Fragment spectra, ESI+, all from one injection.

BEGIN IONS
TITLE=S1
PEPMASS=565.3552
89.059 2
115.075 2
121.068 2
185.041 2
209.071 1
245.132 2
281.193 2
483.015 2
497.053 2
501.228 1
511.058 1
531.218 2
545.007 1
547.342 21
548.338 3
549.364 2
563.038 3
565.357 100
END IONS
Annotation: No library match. Candidate ion formulas, none certain: C32H53O6S+ (42% of fragment height). Losses from the precursor: H2O to 547.342. Fragments with one fitting formula: 89.059 C4H9O2+. Observed at 4.2 min.

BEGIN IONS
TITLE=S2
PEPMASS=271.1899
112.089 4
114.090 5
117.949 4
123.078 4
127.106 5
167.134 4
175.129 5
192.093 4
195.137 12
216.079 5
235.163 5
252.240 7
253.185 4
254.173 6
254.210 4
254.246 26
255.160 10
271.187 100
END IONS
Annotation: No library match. No formula scored well. Observed at 4.2 min.

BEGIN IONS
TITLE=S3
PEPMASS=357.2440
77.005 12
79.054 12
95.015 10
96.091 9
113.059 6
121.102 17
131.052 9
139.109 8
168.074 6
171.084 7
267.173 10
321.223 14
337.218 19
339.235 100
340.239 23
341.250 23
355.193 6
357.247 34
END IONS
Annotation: The ion is C23H33O3+. A better scan would help confirm this. Observed at 4.2 min.

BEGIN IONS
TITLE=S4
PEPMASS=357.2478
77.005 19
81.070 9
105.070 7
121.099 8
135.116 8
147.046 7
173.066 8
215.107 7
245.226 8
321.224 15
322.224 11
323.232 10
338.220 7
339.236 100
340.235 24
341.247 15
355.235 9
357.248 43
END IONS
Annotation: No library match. Candidate ion formulas, none certain: C17H33N4O4+ (35% of fragment height). Losses from the precursor: H2O to 339.236. Fragments with one fitting formula: 135.116 C10H15+, 105.070 C8H9+, 81.070 C6H9+. Observed at 4.3 min.

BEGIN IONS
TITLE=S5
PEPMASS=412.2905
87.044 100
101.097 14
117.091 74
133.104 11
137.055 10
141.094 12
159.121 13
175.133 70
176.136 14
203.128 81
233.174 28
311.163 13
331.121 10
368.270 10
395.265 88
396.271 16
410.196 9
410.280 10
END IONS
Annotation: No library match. Candidate ion formulas, none certain: C19H42NO8+ (56% of fragment height). Top candidate: [M+NH4]+ of C19H38O8. If C19H42NO8+: assigned ions: 395.265 C19H39O8+, 233.174 C12H25O4+, 203.128 C10H19O4+, 175.133 C9H19O3+, 117.091 C6H13O2+, 87.044 C4H7O2+. Losses from the precursor: NH3 to 395.265. Observed at 4.3 min.

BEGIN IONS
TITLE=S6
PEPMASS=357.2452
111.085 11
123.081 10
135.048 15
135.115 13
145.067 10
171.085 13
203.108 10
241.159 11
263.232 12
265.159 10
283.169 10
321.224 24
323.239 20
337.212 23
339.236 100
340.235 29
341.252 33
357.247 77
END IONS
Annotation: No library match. Candidate ion formulas, none certain: C20H37O3S+ (48% of fragment height). Losses from the precursor: 2 H2O to 321.224. Fragments with one fitting formula: 123.081 C8H11O+. Observed at 4.3 min.

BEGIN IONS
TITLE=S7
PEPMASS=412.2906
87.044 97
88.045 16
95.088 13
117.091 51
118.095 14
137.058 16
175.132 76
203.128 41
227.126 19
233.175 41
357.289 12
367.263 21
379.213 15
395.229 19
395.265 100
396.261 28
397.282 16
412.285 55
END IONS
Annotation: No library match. Candidate ion formulas, none certain: C19H42NO8+ (55% of fragment height). Top candidate: [M+NH4]+ of C19H38O8. If C19H42NO8+: fragment formulas: 396.261 C18H38NO8+, 395.265 C19H39O8+, 233.175 C12H25O4+, 203.128 C10H19O4+, 175.132 C9H19O3+, 117.091 C6H13O2+, 87.044 C4H7O2+. Losses from the precursor: NH3 to 395.265. Observed at 4.3 min.

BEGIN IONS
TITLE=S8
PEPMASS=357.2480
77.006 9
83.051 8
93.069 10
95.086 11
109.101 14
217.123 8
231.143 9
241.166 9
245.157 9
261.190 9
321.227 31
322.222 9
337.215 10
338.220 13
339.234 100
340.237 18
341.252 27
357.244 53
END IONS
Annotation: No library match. No formula scored well. Losses from the precursor: 2 H2O to 321.227. Fragments with one fitting formula: 109.101 C8H13+, 95.086 C7H11+. Observed at 4.3 min.

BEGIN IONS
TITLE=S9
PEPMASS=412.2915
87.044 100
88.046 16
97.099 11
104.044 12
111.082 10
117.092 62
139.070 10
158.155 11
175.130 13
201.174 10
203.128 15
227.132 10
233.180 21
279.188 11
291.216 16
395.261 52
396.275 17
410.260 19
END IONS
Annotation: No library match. Candidate ion formulas, none certain: C19H42NO8+ (42% of fragment height). Fragments with one fitting formula: 158.155 C9H20NO+, 117.092 C6H13O2+, 87.044 C4H7O2+. Observed at 4.3 min.

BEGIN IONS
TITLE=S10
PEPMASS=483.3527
89.058 5
115.076 14 C6H11O2+
117.091 100 C6H13O2+
118.095 16
175.134 41 C9H19O3+
176.140 8
210.187 6
233.176 31 C12H25O4+
234.176 7
276.046 9
276.099 5
290.059 6
291.218 23 C15H31O5+
292.226 5
425.311 7 C21H45O8+
426.313 6
446.959 5
483.355 35 precursor
END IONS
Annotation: [M+H]+ of C24H50O9, probably PPG (8), CC(O)COC(C)COC(C)COC(C)COC(C)COC(C)COC(C)COC(C)CO. Likely class: Organooxygen compounds. Observed at 4.3 min.
Possible structures for C24H50O9 [M+H]+ (probability): 0.83 PPG (8), CC(O)COC(C)COC(C)COC(C)COC(C)COC(C)COC(C)COC(C)CO; 0.04 CC(O)COC(C)COC(C)COC(C)COCC(C)OCC(C)OCC(C)OCC(C)O; 0.13 none of these

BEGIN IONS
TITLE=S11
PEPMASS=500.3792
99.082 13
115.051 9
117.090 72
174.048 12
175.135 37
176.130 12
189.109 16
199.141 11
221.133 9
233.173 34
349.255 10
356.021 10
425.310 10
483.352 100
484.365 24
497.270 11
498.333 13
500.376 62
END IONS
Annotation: Best ion formula, uncertain: C24H54NO9+. Observed at 4.3 min.

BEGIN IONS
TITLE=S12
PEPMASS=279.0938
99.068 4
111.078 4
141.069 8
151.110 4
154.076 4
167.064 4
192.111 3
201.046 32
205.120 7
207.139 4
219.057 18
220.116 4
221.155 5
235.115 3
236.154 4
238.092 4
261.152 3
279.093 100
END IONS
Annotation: [M+H]+ of C18H15OP; best candidate, uncertain: Triphenylphosphine oxide, O=P(c1ccccc1)(c1ccccc1)c1ccccc1. Observed at 4.3 min.

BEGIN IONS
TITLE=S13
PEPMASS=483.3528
99.079 4 C6H11O+
101.097 2
115.075 4
117.091 100 C6H13O2+
118.092 6
135.100 3
173.116 2
175.132 73 C9H19O3+
176.134 5
197.116 2
233.174 31 C12H25O4+
234.178 3
251.183 4
291.216 9 C15H31O5+
309.227 5 C15H33O6+
349.257 3
425.309 2
483.352 30 precursor
END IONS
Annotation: [M+H]+ of C24H50O9; best candidate, uncertain: PPG (8), CC(O)COC(C)COC(C)COC(C)COC(C)COC(C)COC(C)COC(C)CO. Likely class: Organooxygen compounds. Observed at 4.3 min.
Possible structures for C24H50O9 [M+H]+ (probability): 0.61 PPG (8), CC(O)COC(C)COC(C)COC(C)COC(C)COC(C)COC(C)COC(C)CO; 0.06 CC(O)COC(C)COC(C)COC(C)COCC(C)OCC(C)OCC(C)OCC(C)O; 0.06 OCCCOCCCOCCCOCCCOCCCOCCCOCCCOCCCO; 0.27 none of these

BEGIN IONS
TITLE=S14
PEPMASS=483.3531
99.080 5 C6H11O+
101.096 2
115.075 4
117.091 100 C6H13O2+
118.094 7
135.101 4
175.133 57 C9H19O3+
176.135 8
233.174 28 C12H25O4+
234.175 2
251.183 5 C12H27O5+
291.217 7 C15H31O5+
292.219 1
309.227 6 C15H33O6+
349.258 2
425.308 1
483.354 25 precursor
END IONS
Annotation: [M+H]+ of C24H50O9; best candidate, uncertain: PPG (8), CC(O)COC(C)COC(C)COC(C)COC(C)COC(C)COC(C)COC(C)CO. Likely class: Organooxygen compounds. Observed at 4.4 min.
Possible structures for C24H50O9 [M+H]+ (probability): 0.61 PPG (8), CC(O)COC(C)COC(C)COC(C)COC(C)COC(C)COC(C)COC(C)CO; 0.06 CC(O)COC(C)COC(C)COC(C)COCC(C)OCC(C)OCC(C)OCC(C)O; 0.06 OCCCOCCCOCCCOCCCOCCCOCCCOCCCOCCCO; 0.27 none of these

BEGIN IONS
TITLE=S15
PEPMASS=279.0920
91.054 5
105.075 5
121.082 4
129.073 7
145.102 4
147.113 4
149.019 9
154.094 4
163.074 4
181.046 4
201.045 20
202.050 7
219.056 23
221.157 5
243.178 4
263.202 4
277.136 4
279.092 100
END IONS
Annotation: Best ion formula, uncertain: C18H16OP+. A better scan would help confirm this. Observed at 4.4 min.

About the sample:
Instrument: maXis
Study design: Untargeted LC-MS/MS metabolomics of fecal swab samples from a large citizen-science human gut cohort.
Run type: blank
Data set: AmericanGut3K dataset
Repository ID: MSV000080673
